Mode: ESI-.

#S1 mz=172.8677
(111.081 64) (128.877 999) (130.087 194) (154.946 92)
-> Reads as inorganic or metal-containing ion. (p = 0.80) The spectrum may be mixed. Observed at 0.2 min. Collision energy 40.

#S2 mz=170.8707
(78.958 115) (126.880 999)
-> Reads as inorganic or metal-containing ion. (p = 0.80). Observed at 0.2 min. Collision energy 40.

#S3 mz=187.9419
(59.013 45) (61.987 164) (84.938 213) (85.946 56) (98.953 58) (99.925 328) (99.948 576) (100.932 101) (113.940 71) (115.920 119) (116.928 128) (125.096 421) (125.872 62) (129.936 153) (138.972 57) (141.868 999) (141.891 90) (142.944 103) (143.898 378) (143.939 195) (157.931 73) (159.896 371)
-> Reads as inorganic or metal-containing ion. (p = 0.80) The spectrum may be mixed. Observed at 0.3 min. Collision energy 40.

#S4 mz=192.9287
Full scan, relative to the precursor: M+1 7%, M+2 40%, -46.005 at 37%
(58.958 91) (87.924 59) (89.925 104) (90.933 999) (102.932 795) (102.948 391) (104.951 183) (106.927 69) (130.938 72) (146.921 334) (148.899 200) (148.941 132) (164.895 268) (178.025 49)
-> Reads as inorganic or metal-containing ion. (p = 0.80). Observed at 0.3 min. Collision energy 40.

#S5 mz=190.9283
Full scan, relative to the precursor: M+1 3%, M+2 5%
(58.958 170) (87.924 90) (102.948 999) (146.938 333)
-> Reads as inorganic or metal-containing ion. (p = 0.80). Observed at 0.3 min. Collision energy 40.

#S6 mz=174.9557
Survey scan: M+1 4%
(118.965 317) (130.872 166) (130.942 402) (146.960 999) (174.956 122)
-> Reads as inorganic or metal-containing ion. (p = 0.80). Observed at 0.3 min. Collision energy 40.

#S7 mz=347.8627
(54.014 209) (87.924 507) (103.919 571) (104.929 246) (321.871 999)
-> Reads as inorganic or metal-containing ion. (p = 0.65). Observed at 0.3 min. Collision energy 40.

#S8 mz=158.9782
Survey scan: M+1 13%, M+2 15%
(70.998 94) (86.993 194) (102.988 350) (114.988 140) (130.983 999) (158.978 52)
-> Reads as magnesium adduct ion (MgC3H3O6-). (p = 0.86). Observed at 0.3 min. Collision energy 40.

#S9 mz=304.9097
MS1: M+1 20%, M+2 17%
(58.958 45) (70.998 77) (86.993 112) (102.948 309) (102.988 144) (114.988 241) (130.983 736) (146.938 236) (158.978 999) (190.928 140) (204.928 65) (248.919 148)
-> Reads as inorganic or metal-containing ion. (p = 0.80). Observed at 0.3 min. Collision energy 40.

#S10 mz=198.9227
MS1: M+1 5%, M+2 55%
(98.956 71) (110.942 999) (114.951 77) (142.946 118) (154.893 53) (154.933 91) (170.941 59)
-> Reads as inorganic or metal-containing ion. (p = 0.80). Observed at 0.3 min. Collision energy 40.

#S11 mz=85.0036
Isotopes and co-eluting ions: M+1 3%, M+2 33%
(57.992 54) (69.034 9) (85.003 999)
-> Ion C2HN2O2-, likely [M-H]- of C2H2N2O2; structure open. This scan alone may not settle the call. (p = 0.92). Observed at 0.3 min. Collision energy 40.
Annotated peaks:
85.003 = C2HN2O2- (precursor)
57.992 = CNO2-
Possible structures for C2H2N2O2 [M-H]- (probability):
1-cyano-N-hydroxyformamide, N#CC(=O)NO, p=13%
1,2,4-oxadiazol-3-one, O=c1nco[nH]1, p=6%
1,2,5-oxadiazol-3-one, Oc1cnon1 (in silico), p=3%
other, p=78%

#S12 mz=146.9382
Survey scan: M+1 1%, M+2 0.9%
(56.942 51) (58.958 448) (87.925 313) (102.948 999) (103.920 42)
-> Reads as inorganic or metal-containing ion. (p = 0.80). Observed at 0.3 min. Collision energy 40.

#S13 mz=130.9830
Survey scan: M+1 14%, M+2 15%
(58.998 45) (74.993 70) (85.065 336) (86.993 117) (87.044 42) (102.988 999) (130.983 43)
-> Neutral losses: CO to 102.988, CO2 to 86.993. Observed at 0.3 min. Collision energy 40.

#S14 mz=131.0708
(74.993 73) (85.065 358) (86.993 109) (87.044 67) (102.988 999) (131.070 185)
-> The ion is C6H11O3-. Some main peaks are unassigned, so the spectrum may be mixed. The spectrum may be mixed. Observed at 0.3 min. Collision energy 40.

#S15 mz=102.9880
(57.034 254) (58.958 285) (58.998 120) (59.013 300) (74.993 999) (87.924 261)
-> Neutral losses: CO to 74.993. The spectrum may be mixed. Observed at 0.3 min. Collision energy 40.
